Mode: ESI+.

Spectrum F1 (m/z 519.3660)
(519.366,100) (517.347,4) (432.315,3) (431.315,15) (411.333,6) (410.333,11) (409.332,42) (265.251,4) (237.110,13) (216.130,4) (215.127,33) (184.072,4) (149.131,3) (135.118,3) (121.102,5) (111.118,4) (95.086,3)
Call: Best ion formula, uncertain: C29H52NaO6+. Observed at 633 s.
Annotated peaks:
95.086 = C7H11+
111.118 = C8H15+
121.102 = C9H13+
135.118 = C10H15+
215.127 = C11H19O4+
237.110 = C11H18NaO4+
265.251 = C16H34NaO+
409.332 = C25H45O4+
519.366 = precursor

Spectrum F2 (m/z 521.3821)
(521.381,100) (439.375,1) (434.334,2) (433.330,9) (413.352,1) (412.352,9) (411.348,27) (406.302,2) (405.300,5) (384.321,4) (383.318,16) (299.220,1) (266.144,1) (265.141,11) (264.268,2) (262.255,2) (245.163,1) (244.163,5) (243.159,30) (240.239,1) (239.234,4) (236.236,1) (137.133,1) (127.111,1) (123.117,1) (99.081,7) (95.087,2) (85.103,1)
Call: Best ion formula, uncertain: C29H54NaO6+. Observed at 653 s.
Annotated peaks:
99.081 = C6H11O+
137.133 = C10H17+
243.159 = C13H23O4+
265.141 = C13H22NaO4+
411.348 = C25H47O4+
433.330 = C25H46NaO4+ (C4H8O2 lost)
521.381 = precursor

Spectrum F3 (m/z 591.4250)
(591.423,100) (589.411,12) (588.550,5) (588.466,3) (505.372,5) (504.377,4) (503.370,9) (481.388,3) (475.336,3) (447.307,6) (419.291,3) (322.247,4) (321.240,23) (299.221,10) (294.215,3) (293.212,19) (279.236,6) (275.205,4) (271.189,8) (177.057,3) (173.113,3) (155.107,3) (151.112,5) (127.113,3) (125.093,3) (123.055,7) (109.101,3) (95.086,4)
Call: C33H60NaO7+; most likely C33H60O7 as [M+Na]+. No structure assigned. This scan alone may not settle the call. Observed at 622 s.
Annotated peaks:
95.086 = C7H11+
109.101 = C8H13+
125.093 = C6H14NaO+
127.113 = C8H15O+
151.112 = C10H15O+
155.107 = C9H15O2+
271.189 = C13H28NaO4+
293.212 = C18H29O3+
299.221 = C17H31O4+
321.240 = C18H34NaO3+
503.370 = C29H52NaO5+ (C4H8O2 lost)
591.423 = precursor

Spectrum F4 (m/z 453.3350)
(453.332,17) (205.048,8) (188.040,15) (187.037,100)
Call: Best ion formula, uncertain: C28H46NaO3+. Observed at 643 s.
Candidates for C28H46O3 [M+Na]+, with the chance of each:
Cc1c(O)cc2c(c1C=O)OC(C)(CCCC(C)CCCC(C)CCCC(C)C)CC2, p=0.11
Cc1cc(O)c(C=O)c2c1OC(C)(CCCC(C)CCCC(C)CCCC(C)C)CC2, p=0.10
CC(=O)c1c(O)ccc2c1OC(C)(CCCC(C)CCCC(C)CCCC(C)C)CC2, p=0.06
CC(=O)c1cc2c(cc1O)OC(C)(CCCC(C)CCCC(C)CCCC(C)C)CC2, p=0.04
other, p=0.69
Annotated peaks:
187.037 = C9H8NaO3+
453.332 = precursor

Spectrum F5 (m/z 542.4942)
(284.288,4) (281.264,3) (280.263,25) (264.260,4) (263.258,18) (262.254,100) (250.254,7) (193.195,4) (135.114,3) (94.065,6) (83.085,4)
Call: Tentatively the lipid Cer 36:4;O2 (C36H65NO3, [M+H-H2O]+). Observed at 642 s.
Annotated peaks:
83.085 = C6H11+
94.065 = C6H8N+
250.254 = C17H32N+
262.254 = C18H32N+

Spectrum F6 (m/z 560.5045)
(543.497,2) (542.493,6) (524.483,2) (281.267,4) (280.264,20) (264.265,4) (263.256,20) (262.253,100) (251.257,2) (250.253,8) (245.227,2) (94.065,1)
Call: Tentatively the lipid Cer 36:4;O2 (C36H65NO3, [M+H]+). Observed at 637 s.
Annotated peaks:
250.253 = C17H32N+
262.253 = C18H32N+
280.264 = C18H34NO+
542.493 = C36H64NO2+ (H2O lost)

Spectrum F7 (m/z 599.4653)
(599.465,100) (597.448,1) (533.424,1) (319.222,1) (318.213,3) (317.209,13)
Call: C36H64NaO5+; most likely C36H64O5 as [M+Na]+. No structure assigned. Class: Fatty Acyls. Observed at 658 s.
Annotated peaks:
317.209 = C18H30NaO3+
599.465 = precursor

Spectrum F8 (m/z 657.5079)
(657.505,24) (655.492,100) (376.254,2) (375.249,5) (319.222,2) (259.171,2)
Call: Composition C39H70NaO6+; not identified further. Observed at 649 s.

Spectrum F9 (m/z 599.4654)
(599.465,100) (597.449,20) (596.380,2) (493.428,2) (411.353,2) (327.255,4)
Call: Best ion formula, uncertain: C36H64NaO5+. This scan alone may not settle the call. Observed at 652 s.

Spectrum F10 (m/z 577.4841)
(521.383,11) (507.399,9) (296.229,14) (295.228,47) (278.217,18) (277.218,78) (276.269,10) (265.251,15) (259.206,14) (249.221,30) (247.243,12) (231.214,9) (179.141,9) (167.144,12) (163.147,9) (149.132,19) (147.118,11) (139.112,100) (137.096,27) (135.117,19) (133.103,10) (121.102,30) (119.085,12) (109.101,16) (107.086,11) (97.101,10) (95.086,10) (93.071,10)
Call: Best ion formula, uncertain: C36H65O5+. Another ion of the same compound would help confirm this. Observed at 652 s.
Annotated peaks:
93.071 = C7H9+
95.086 = C7H11+
97.101 = C7H13+
107.086 = C8H11+
109.101 = C8H13+
121.102 = C9H13+
135.117 = C10H15+
137.096 = C9H13O+
139.112 = C9H15O+
147.118 = C11H15+
149.132 = C11H17+
167.144 = C11H19O+
247.243 = C18H31+
249.221 = C17H29O+
259.206 = C18H27O+
295.228 = C18H31O3+

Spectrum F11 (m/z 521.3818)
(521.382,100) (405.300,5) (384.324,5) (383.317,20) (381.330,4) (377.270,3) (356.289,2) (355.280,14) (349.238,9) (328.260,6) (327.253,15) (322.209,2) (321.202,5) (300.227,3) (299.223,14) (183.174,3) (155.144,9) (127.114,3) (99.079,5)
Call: C29H54NaO6+; most likely C29H54O6 as [M+Na]+. No structure assigned. Class: Glycerolipids. This scan alone may not settle the call. Observed at 646 s.
Annotated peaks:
155.144 = C10H19O+
183.174 = C12H23O+
299.223 = C17H31O4+
327.253 = C19H35O4+
383.317 = C23H43O4+
521.382 = precursor

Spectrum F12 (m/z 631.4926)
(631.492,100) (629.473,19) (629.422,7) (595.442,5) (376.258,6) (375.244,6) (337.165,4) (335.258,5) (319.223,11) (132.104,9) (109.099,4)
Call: Composition C37H68NaO6+; not identified further. This scan alone may not settle the call. Observed at 647 s.

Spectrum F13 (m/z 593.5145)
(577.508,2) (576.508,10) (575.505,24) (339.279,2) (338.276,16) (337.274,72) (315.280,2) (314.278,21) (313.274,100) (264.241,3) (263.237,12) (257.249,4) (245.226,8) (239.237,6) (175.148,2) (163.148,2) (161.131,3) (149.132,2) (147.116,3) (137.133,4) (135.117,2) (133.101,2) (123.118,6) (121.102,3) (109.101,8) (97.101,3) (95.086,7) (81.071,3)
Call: Best ion formula, uncertain: C37H69O5+. Observed at 639 s.
Annotated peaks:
95.086 = C7H11+
109.101 = C8H13+
123.118 = C9H15+
137.133 = C10H17+
239.237 = C16H31O+
245.226 = C18H29+
263.237 = C18H31O+
313.274 = C19H37O3+
337.274 = C21H37O3+
575.505 = C37H67O4+ (H2O lost)

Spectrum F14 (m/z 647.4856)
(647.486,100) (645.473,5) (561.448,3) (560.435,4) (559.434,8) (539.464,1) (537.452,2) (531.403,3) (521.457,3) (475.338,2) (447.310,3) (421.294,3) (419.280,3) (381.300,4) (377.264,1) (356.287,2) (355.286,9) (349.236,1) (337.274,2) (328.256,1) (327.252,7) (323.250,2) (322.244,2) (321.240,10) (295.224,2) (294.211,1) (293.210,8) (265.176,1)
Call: Best ion formula, uncertain: C37H68NaO7+. Observed at 669 s.
Annotated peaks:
293.210 = C16H30NaO3+
295.224 = C16H32NaO3+
321.240 = C18H34NaO3+
327.252 = C17H36NaO4+
337.274 = C21H37O3+
349.236 = C19H34NaO4+
355.286 = C21H39O4+
381.300 = C23H41O4+
421.294 = C23H42NaO5+
475.338 = C27H48NaO5+
521.457 = C33H61O4+
531.403 = C31H56NaO5+
539.464 = C31H64NaO5+
559.434 = C33H60NaO5+ (C4H8O2 lost)
561.448 = C33H62NaO5+ (C4H6O2 lost)
647.486 = precursor

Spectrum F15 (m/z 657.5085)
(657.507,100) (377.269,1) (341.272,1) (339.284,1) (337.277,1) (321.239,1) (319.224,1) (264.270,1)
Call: Best ion formula, uncertain: C39H70NaO6+. This scan alone may not settle the call. Observed at 667 s.

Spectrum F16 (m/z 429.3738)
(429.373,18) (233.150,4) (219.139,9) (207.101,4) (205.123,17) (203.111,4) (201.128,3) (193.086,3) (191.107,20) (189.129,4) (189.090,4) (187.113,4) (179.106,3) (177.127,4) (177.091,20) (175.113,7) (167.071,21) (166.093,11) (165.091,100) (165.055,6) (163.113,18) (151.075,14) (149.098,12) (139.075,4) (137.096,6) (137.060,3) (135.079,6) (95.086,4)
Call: Best ion formula, uncertain: C29H49O2+. Observed at 643 s.
Candidates, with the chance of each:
Cc1c(C)c2c(c(C)c1O)C=CC(C)(CCCC(C)CCCC(C)CCCC(C)C)O2 as [M+H]+, p=0.30
Tocopherylquinone, CC1=C(C)C(=O)C(CCC(C)(O)CCCC(C)CCCC(C)CCCC(C)C)=C(C)C1=O as [M+H-H2O]+, p=0.07
other, p=0.63
Annotated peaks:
95.086 = C7H11+
137.096 = C9H13O+
151.075 = C9H11O2+
163.113 = C11H15O+
165.091 = C10H13O2+
175.113 = C12H15O+
177.091 = C11H13O2+
187.113 = C13H15O+
189.129 = C13H17O+
191.107 = C12H15O2+
205.123 = C13H17O2+
429.373 = precursor

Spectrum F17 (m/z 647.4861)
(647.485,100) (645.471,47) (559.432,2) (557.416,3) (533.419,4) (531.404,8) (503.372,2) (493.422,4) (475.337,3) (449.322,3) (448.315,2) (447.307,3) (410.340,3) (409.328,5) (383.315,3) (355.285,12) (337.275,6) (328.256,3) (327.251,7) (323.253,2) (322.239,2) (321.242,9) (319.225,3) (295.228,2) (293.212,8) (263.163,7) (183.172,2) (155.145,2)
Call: Best ion formula, uncertain: C37H68NaO7+. This scan alone may not settle the call. Observed at 666 s.
Annotated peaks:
263.163 = C14H24NaO3+
293.212 = C18H29O3+
295.228 = C18H31O3+
319.225 = C18H32NaO3+
321.242 = C20H33O3+
327.251 = C17H36NaO4+
337.275 = C21H37O3+
355.285 = C21H39O4+
383.315 = C23H43O4+
409.328 = C23H46NaO4+
493.422 = C29H58NaO4+
503.372 = C29H52NaO5+
531.404 = C31H56NaO5+
647.485 = precursor

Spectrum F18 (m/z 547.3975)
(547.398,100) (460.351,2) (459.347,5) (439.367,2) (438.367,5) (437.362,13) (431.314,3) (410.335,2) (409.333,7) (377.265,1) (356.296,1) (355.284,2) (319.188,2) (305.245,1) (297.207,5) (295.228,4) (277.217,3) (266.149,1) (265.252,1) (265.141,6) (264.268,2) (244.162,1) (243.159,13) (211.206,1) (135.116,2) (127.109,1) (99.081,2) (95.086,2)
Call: Best ion formula, uncertain: C31H56NaO6+. Observed at 656 s.
Annotated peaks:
95.086 = C7H11+
99.081 = C6H11O+
135.116 = C10H15+
211.206 = C14H27O+
243.159 = C13H23O4+
265.141 = C13H22NaO4+
265.252 = C18H33O+
277.217 = C18H29O2+
295.228 = C18H31O3+
297.207 = C17H29O4+
305.245 = C18H34NaO2+
319.188 = C17H28NaO4+
355.284 = C21H39O4+
409.333 = C25H45O4+
431.314 = C25H44NaO4+
459.347 = C29H47O4+ (C2H9NaO2 lost)
547.398 = precursor

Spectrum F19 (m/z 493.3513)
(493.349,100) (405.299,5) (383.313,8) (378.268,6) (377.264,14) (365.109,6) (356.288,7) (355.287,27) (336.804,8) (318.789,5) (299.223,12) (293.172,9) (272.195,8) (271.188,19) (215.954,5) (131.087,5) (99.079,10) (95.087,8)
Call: Composition C27H50NaO6+; not identified further. This scan alone may not settle the call. Observed at 622 s.

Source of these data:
Source given for the study: food metagenome
MS platform: maXis
Sample metadata: material: food; method: C18 reverse phase, positive ESI, maXis Impact HD; extract: ethanol-water
Title: GFOP - Food - Plate1-26;28
